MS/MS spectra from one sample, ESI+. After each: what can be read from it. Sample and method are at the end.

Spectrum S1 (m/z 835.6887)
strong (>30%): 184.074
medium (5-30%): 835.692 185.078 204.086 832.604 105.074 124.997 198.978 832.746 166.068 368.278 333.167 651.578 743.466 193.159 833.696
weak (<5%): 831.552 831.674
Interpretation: Best ion formula, uncertain: C46H96N2O8P+. Class: Glycerophospholipids. Estimated probability 0.85. It comes off at 584 s.
Fragment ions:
- m/z 184.074 C5H15NO4P+
- m/z 193.159 C13H21O+
- m/z 204.086 C8H14NO5+
- m/z 368.278 C21H38NO4+
- m/z 651.578 C36H80N2O5P+
- m/z 835.692 precursor

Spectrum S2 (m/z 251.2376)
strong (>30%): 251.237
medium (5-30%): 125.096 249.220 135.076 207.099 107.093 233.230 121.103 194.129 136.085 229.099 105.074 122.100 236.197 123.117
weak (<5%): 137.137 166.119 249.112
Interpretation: Best ion formula, uncertain: C17H31O+. It comes off at 584 s.

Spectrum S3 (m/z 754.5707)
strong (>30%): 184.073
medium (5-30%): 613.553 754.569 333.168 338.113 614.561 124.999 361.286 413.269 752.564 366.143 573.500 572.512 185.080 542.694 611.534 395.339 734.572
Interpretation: Best ion formula, uncertain: C43H81NO7P+. Estimated probability 0.66. It comes off at 585 s.
Fragment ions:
- m/z 124.999 C2H6O4P+
- m/z 184.073 C5H15NO4P+
- m/z 185.080 C9H13O4+
- m/z 361.286 C20H42O3P+
- m/z 613.553 C41H73O3+
- m/z 614.561 C37H77NO3P+

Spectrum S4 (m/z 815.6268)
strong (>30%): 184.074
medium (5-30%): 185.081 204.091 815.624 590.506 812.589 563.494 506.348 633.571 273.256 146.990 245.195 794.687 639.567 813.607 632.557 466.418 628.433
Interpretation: Best ion formula, uncertain: C45H88N2O8P+. It comes off at 588 s.
Fragment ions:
- m/z 184.074 C5H15NO4P+
- m/z 185.081 C9H13O4+
- m/z 628.433 C34H63NO7P+
- m/z 815.624 precursor

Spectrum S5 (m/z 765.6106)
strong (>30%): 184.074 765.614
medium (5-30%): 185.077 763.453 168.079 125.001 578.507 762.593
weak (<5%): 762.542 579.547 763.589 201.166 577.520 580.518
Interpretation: Tentatively the lipid PC 33:0 (C41H82NO8P, [M+NH4]+). Estimated probability 0.66. It comes off at 609 s.
Fragment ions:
- m/z 125.001 C2H6O4P+
- m/z 168.079 C5H15NO3P+
- m/z 184.074 C5H15NO4P+
- m/z 579.547 C36H71N2O3+
- m/z 765.614 precursor

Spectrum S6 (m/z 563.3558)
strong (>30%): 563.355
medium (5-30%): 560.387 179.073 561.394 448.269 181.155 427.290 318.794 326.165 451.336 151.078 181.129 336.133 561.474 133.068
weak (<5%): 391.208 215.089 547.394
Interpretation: Best ion formula, uncertain: C30H52NaO8+. A better scan would help confirm this. It comes off at 612 s.

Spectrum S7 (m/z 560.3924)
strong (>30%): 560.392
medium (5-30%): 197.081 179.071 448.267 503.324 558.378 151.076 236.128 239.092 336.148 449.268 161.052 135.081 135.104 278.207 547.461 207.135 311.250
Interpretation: Best ion formula, uncertain: C31H55NNaO6+. A better scan would help confirm this. Estimated probability 0.70. It comes off at 613 s.
Fragment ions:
- m/z 135.081 C9H11O+
- m/z 151.076 C9H11O2+
- m/z 179.071 C10H11O3+
- m/z 197.081 C10H13O4+
- m/z 207.135 C11H20NaO2+
- m/z 236.128 C13H18NO3+
- m/z 239.092 C12H15O5+
- m/z 448.267 C23H39NNaO6+
- m/z 560.392 precursor

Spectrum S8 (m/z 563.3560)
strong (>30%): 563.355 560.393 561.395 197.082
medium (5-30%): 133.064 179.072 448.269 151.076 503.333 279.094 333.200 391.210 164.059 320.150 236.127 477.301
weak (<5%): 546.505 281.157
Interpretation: Best ion formula, uncertain: C30H52NaO8+. It comes off at 616 s.

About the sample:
Organism: Tunicata
MS platform: Bruker Maxis qTOF
Preparation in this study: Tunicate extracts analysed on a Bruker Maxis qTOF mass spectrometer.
Material: tunicate extract
Setting: South Africa marine collection
Method: Bruker Maxis qTOF
Project: South African Tunicate Collection
